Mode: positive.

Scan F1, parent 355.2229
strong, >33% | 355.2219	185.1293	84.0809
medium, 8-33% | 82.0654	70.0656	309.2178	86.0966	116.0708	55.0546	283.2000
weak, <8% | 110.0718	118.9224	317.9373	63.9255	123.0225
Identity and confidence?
Ion C18H31N2O5+, likely [M+H]+ of C18H30N2O5; structure open. This scan alone may not settle the call. Confidence 0.72. Elutes at 156 s.
Peak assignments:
  355.2219 C18H31N2O5+ precursor
  309.2178 C17H29N2O3+ (CH2O2 lost)
  185.1293 C9H17N2O2+ (C9H14O3 lost)
  116.0708 C5H10NO2+
  86.0966 C5H12N+
  84.0809 C5H10N+
  82.0654 C5H8N+
  70.0656 C4H8N+
  55.0546 C4H7+

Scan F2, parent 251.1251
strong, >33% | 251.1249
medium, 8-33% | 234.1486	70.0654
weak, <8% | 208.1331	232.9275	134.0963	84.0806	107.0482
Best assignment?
By mass alone: 134.0963 C9H12N+, 70.0654 C4H8N+. Elutes at 157 s.

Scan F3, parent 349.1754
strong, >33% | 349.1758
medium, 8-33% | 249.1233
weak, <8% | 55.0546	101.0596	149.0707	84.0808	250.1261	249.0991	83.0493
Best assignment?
Ranked ion formulas (unconfirmed): C18H25N2O5+ 0.70. Top candidate: [M+H]+ of C18H24N2O5. If C18H25N2O5+: assigned ions: 249.1233 C13H17N2O3+, 149.0707 C8H9N2O+, 101.0596 C5H9O2+, 84.0808 C5H10N+, 83.0493 C5H7O+, 55.0546 C4H7+. Elutes at 158 s.

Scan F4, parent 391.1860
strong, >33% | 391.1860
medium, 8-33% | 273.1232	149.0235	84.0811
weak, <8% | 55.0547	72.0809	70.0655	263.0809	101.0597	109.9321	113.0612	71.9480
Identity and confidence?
Ranked ion formulas (unconfirmed): C20H27N2O6+ 0.59. If C20H27N2O6+: fragment formulas: 273.1232 C15H17N2O3+, 149.0235 C8H5O3+, 101.0597 C5H9O2+, 84.0811 C5H10N+, 72.0809 C4H10N+, 70.0655 C4H8N+, 55.0547 C4H7+. Elutes at 158 s.

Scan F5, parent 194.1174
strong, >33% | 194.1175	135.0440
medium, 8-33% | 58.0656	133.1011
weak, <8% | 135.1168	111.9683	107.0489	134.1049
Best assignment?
Tentatively (4-carboxyphenyl)methyl-trimethylazanium, C[N+](C)(C)Cc1ccc(C(=O)O)cc1 or a related isomer (C11H16NO2, [M]+). Confidence 0.52. Elutes at 159 s.
Candidates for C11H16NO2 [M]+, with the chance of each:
  (4-carboxyphenyl)methyl-trimethylazanium, C[N+](C)(C)Cc1ccc(C(=O)O)cc1 (47%)
  (3-carboxyphenyl)methyl-trimethylazanium, C[N+](C)(C)Cc1cccc(C(=O)O)c1 (6%)
  other (47%)
Peak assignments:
  194.1175 C11H16NO2+ precursor
  135.1168 C10H15+ (CHNO2 lost)
  135.0440 C8H7O2+ (C3H9N lost)
  133.1011 C10H13+ (CH3NO2 lost)
  107.0489 C7H7O+ (C4H9NO lost)
  58.0656 C3H8N+ (C8H8O2 lost)

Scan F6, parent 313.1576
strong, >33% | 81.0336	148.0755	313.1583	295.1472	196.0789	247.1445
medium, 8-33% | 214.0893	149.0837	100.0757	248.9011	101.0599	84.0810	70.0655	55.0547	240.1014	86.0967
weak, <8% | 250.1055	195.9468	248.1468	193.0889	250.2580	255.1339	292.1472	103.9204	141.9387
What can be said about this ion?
Precursor loses H2O to 295.1472. Ranked ion formulas (unconfirmed): C15H25N2O3S+ 0.86. Top candidate: [M+H]+ of C15H24N2O3S. If C15H25N2O3S+: assigned ions: 295.1472 C15H23N2O2S+, 247.1445 C14H19N2O2+, 214.0893 C10H16NO2S+, 196.0789 C10H14NOS+, 193.0889 C8H17O3S+, 148.0755 C9H10NO+, 101.0599 C5H9O2+, 100.0757 C5H10NO+, 86.0967 C5H12N+, 84.0810 C5H10N+, 81.0336 C5H5O+, 70.0655 C4H8N+, 55.0547 C4H7+. Elutes at 159 s.

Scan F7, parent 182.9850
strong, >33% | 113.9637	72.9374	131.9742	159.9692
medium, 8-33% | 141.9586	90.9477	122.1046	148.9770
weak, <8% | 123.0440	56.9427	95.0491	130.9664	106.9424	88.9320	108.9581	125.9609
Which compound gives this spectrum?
Reads as inorganic or metal-containing ion. Confidence 0.80. Elutes at 160 s.

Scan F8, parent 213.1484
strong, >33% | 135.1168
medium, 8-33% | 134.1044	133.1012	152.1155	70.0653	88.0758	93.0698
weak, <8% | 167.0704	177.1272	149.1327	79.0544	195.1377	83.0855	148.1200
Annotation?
By mass alone: 149.1327 C11H17+, 135.1168 C10H15+, 93.0698 C7H9+, 83.0855 C6H11+, 79.0544 C6H7+. Elutes at 162 s.

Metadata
Organism or sample type: Rattus norvegicus
MS platform: Q Exactive
Preparation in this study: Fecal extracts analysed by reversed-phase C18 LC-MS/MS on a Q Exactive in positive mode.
Treatment: prebiotic diet
Material: feces
Title: ONR Primary - Rat - fecal
MassIVE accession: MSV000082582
